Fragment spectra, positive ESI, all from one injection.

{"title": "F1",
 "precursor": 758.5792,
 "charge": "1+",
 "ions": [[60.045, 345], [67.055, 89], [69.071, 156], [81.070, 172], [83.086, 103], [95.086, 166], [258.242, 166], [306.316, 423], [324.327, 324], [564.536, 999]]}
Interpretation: Fragments with one fitting formula: 95.086 C7H11+, 83.086 C6H11+, 81.070 C6H9+, 69.071 C5H9+, 67.055 C5H7+. Elutes at 912 s.

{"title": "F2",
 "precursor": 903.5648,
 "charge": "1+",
 "ions": [[465.229, 259], [493.263, 219, "C33H35NO3+•"], [503.245, 792], [521.257, 408, "C32H33N4O3+"], [537.251, 999, "C32H33N4O4+"], [538.258, 843, "C32H34N4O4+•"], [565.245, 756, "C33H33N4O5+"], [581.277, 191, "C34H37N4O5+"], [607.259, 252, "C37H37NO7+•"], [625.268, 670, "C35H37N4O7+"]]}
Interpretation: [M+H]+ of C55H74N4O7; a weak lead is C=Cc1c(C)c2cc3nc(c4c5nc(cc6[nH]c(cc1[nH]2)c(C)c6CC)C(C)=C5C(=O)OC4(O)C(=O)OC)C(CCC(=O)OCC=C(C)CCCC(C)CCCC(C)CCCC(C)C)C3C or something close to it. Elutes at 761 s.
Chance of each structure for C55H74N4O7 [M+H]+: C=Cc1c(C)c2cc3nc(c4c5nc(cc6[nH]c(cc1[nH]2)c(C)c6CC)C(C)=C5C(=O)OC4(O)C(=O)OC)C(CCC(=O)OCC=C(C)CCCC(C)CCCC(C)CCCC(C)C)C3C: 60%; other: 40%

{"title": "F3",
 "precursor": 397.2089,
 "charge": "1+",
 "ions": [[70.066, 282, "C4H8N+"], [86.097, 420, "C5H12N+"], [116.071, 999, "C5H10NO2+"], [126.165, 54], [224.753, 63]]}
Interpretation: Likely formula C18H28N4O6 ([M+H]+, ion C18H29N4O6+). Elutes at 291 s.
Chance of each structure for C18H28N4O6 [M+H]+: CC(C)CC(NC(=O)CNC(=O)C1CCC(=O)N1)C(=O)N1CCCC1C(=O)O (in silico): 14%; CCC(C)C(NC(=O)CNC(=O)C1CCC(=O)N1)C(=O)N1CCCC1C(=O)O (in silico): 6%; other: 80%

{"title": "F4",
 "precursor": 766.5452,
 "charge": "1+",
 "ions": [[97.113, 42], [121.887, 38], [176.188, 38], [251.954, 38], [268.033, 41], [303.333, 111], [590.513, 595, "C35H69NNaO4+"], [766.544, 999, "precursor"]]}
Interpretation: [M+Na]+ of C41H77NO10; a weak lead is CCCCCC=CCCCCCCCCCC(O)C(COC1OC(C(=O)O)C(O)C(O)C1O)NC(=O)C(O)CCCCCCCCCCCCCC or something close to it. Another ion of the same compound would help confirm this. Elutes at 875 s.

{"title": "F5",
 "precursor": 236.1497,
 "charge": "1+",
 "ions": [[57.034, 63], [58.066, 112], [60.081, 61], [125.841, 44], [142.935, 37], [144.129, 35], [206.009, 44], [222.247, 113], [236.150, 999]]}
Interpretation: Ion formula probably C10H22NO5+. This spectrum alone may not be enough to confirm it. Elutes at 316 s.

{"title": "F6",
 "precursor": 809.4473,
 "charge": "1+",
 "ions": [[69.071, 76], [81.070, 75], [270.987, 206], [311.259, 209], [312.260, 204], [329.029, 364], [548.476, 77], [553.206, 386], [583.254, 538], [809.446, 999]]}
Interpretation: Fragments with one fitting formula: 81.070 C6H9+. Elutes at 913 s.

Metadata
Organism: Escherichia coli
Instrument: Q Exactive HF
Study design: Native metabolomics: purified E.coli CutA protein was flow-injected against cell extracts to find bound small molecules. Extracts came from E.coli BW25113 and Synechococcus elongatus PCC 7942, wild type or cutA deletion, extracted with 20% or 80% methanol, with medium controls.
Extract: 80% methanol
Genotype: wild type
Treatment: CutA protein flow injection
Project: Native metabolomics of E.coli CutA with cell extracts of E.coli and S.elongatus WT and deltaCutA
